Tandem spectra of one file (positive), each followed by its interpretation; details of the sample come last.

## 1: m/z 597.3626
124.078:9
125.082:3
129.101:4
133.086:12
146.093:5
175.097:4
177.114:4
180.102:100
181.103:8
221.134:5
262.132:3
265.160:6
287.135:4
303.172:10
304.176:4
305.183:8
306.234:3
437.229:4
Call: Likely Stercobilinogen, CCC1C(=O)NC(Cc2[nH]c(Cc3[nH]c(CC4NC(=O)C(C)C4CC)c(C)c3CCC(=O)O)c(CCC(=O)O)c2C)C1C (C33H48N4O6, [M+H]+). (p = 0.71). It comes off at 7.2 min.
Peak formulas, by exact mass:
- m/z 129.101 C6H13N2O+
- m/z 146.093 C5H12N3O2+
- m/z 180.102 C10H14NO2+
- m/z 265.160 C19H21O+
- m/z 305.183 C17H25N2O3+
Possible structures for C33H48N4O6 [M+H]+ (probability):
- Stercobilinogen, CCC1C(=O)NC(Cc2[nH]c(Cc3[nH]c(CC4NC(=O)C(C)C4CC)c(C)c3CCC(=O)O)c(CCC(=O)O)c2C)C1C: 0.71
- other: 0.29

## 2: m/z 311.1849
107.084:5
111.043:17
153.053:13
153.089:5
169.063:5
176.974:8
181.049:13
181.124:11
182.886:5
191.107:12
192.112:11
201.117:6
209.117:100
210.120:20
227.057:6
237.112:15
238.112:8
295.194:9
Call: Ion formula probably C17H27O5+. (p = 0.66). It comes off at 7.2 min.
Peak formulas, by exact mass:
- m/z 107.084 C8H11+
- m/z 111.043 C6H7O2+
- m/z 153.053 C8H9O3+
- m/z 169.063 C12H9O+
- m/z 181.049 C9H9O4+
- m/z 191.107 C12H15O2+
- m/z 209.117 C12H17O3+
- m/z 237.112 C13H17O4+

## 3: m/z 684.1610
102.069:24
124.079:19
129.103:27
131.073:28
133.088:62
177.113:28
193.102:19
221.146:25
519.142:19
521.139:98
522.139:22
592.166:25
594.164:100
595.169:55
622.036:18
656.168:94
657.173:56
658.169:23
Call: Losses from the precursor: CO to 656.168. Fragments with one fitting formula: 129.103 C6H13N2O+. Formula: undetermined. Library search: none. It comes off at 7.3 min.

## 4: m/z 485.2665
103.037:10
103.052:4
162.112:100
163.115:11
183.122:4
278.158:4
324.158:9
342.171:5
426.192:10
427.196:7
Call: Losses from the precursor: C3H9N to 426.192. Fragments with one fitting formula: 103.037 C4H7O3+. Formula: undetermined. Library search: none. It comes off at 7.4 min.

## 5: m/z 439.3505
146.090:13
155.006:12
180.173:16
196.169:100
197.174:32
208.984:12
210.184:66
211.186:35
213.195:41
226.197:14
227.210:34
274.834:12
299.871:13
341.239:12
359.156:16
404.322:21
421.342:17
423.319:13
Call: Ion formula probably C25H47N2O4+. A better scan would help confirm this. Much of the strong signal is not assigned to this ion. It comes off at 7.4 min.

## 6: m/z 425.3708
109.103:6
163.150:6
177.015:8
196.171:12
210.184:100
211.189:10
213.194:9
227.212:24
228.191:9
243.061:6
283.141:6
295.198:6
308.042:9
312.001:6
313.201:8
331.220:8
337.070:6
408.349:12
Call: Ion formula probably C25H49N2O3+. A better scan would help confirm this. (p = 0.75). It comes off at 7.5 min.
Peak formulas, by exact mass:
- m/z 210.184 C13H24NO+
- m/z 213.194 C12H25N2O+
- m/z 227.212 C13H27N2O+

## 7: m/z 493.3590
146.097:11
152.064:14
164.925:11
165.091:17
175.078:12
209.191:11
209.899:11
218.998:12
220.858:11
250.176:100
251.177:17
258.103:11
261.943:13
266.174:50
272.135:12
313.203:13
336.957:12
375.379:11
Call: Fragments with one fitting formula: 146.097 C10H12N+. Formula: undetermined. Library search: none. It comes off at 7.7 min.

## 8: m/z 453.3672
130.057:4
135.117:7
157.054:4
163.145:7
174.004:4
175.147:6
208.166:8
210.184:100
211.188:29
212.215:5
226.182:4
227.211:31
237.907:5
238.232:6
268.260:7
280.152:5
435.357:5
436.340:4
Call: Ion formula probably C26H49N2O4+. (p = 0.72). It comes off at 7.7 min.
Peak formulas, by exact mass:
- m/z 135.117 C10H15+
- m/z 175.147 C13H19+
- m/z 210.184 C13H24NO+
- m/z 227.211 C13H27N2O+
- m/z 435.357 C26H47N2O3+
- m/z 436.340 C26H46NO4+

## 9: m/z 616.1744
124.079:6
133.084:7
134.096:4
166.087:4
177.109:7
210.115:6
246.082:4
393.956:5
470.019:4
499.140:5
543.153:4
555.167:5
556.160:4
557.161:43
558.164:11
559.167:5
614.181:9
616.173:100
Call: Fragments with one fitting formula: 134.096 C9H12N+. Formula: undetermined. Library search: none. It comes off at 7.8 min.

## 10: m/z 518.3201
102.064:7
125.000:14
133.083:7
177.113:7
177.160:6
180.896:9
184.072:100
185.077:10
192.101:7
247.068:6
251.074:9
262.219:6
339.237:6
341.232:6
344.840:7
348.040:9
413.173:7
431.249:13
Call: A weak lead: LPC 18:3, C26H48NO7P, [M+H]+. (p = 0.59). It comes off at 8.0 min.
Peak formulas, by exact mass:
- m/z 125.000 C2H6O4P+
- m/z 184.072 C5H15NO4P+
- m/z 192.101 C11H14NO2+

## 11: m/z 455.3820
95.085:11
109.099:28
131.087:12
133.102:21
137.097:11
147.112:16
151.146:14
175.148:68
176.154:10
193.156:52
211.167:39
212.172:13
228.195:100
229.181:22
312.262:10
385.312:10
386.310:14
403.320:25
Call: The ion at 228.195 would be the monomer if this is a proton-bound dimer. Fragments with one fitting formula: 95.085 C7H11+. Tentative formulas, best first: C26H51N2O4+, score 0.22. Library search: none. It comes off at 8.0 min.

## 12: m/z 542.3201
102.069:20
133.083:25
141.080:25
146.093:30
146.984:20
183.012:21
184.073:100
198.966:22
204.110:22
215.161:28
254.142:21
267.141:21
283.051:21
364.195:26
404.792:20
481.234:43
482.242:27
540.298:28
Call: The ion is C28H49NO7P+. A better scan would help confirm this. Much of the strong signal is not assigned to this ion. It comes off at 8.1 min.

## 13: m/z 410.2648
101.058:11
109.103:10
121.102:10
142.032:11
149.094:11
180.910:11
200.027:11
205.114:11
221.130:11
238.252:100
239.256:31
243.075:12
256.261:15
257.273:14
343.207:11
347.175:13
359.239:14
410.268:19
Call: Ion formula probably C19H41NO6P+. A better scan would help confirm this. It comes off at 8.1 min.

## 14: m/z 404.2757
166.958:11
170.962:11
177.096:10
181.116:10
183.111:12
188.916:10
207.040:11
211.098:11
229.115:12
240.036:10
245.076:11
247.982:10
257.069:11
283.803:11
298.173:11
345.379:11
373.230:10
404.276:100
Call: Ion formula probably C22H39NNaO4+. This ion alone may not settle the call. Much of the strong signal is not assigned to this ion. It comes off at 8.1 min.

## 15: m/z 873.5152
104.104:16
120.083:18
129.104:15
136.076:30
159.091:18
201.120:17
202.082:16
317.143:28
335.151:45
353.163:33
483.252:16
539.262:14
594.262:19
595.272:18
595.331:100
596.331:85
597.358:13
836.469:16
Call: Fragments with one fitting formula: 136.076 C8H10NO+. Often a marker: 136.076 (tyrosine immonium); isomers are possible. Formula: undetermined. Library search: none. It comes off at 8.4 min.

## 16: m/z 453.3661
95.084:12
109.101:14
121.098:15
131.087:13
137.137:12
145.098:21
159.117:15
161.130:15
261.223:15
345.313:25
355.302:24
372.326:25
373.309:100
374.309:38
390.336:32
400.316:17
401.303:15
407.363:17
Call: Fragments with one fitting formula: 159.117 C12H15+, 109.101 C8H13+. Formula: undetermined. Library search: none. It comes off at 8.4 min.

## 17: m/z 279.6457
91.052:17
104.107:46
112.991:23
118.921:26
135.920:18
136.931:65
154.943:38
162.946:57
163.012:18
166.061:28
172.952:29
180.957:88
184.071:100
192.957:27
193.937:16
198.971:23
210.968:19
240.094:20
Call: Formula: undetermined. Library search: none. It comes off at 8.5 min.

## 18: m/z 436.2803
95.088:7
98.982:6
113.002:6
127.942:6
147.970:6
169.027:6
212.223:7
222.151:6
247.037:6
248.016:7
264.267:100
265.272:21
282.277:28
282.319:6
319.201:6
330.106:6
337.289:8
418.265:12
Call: Ion formula probably C21H43NO6P+. (p = 0.80). It comes off at 8.5 min.
Peak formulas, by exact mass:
- m/z 264.267 C18H34N+
- m/z 282.277 C18H36NO+
- m/z 319.201 C16H32O4P+

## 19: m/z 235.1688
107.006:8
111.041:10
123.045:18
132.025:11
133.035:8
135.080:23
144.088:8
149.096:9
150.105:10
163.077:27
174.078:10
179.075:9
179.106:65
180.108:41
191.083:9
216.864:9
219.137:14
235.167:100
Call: C15H23O2+; most likely C15H22O2 as [M+H]+. No structure assigned. It comes off at 8.8 min.

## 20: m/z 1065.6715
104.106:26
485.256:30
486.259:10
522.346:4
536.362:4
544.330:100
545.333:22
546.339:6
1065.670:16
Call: The ion is C52H104N2NaO14P2+. Much of the strong signal is not assigned to this ion. It comes off at 8.9 min.

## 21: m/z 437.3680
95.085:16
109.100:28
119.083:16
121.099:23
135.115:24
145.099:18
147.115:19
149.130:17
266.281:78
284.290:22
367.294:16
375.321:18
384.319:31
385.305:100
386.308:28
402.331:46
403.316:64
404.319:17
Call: Losses from the precursor: H2O + NH3 to 402.331. Fragments with one fitting formula: 95.085 C7H11+. Formula: undetermined. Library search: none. It comes off at 9.0 min.

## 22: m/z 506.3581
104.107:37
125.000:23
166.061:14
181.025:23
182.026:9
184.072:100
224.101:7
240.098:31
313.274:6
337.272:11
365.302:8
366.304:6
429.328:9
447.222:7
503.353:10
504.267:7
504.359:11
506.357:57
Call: A weak lead: LPC O-18:2, C26H52NO6P, [M+H]+. (p = 0.61). It comes off at 9.2 min.
Peak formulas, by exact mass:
- m/z 104.107 C5H14NO+
- m/z 125.000 C2H6O4P+
- m/z 166.061 C5H13NO3P+
- m/z 181.025 C5H10O5P+
- m/z 184.072 C5H15NO4P+
- m/z 240.098 C8H19NO5P+
- m/z 313.274 C19H37O3+
- m/z 337.272 C21H37O3+
- m/z 365.302 C23H41O3+
- m/z 506.357 precursor

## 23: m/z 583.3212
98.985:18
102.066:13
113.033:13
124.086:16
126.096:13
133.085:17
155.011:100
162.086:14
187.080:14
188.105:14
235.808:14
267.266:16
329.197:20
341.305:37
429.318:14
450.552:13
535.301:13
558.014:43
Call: Ion formula probably C27H52O11P+. A better scan would help confirm this. It comes off at 9.3 min.

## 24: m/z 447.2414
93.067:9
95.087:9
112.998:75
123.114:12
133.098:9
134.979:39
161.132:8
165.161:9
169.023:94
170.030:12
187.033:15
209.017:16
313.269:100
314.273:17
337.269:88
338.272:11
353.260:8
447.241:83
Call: Fragments with one fitting formula: 161.132 C12H17+. Formula: undetermined. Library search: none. It comes off at 9.4 min.

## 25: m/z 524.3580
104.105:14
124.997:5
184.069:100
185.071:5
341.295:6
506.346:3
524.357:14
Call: Ion formula probably C26H53NO7P+. The selected precursor is its M+2 isotope peak. It comes off at 9.4 min.

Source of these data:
Species: Homo sapiens
Instrument: maXis
Method: aqueous extract, maXis
Material: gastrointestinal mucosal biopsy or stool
Dataset: Human dataset
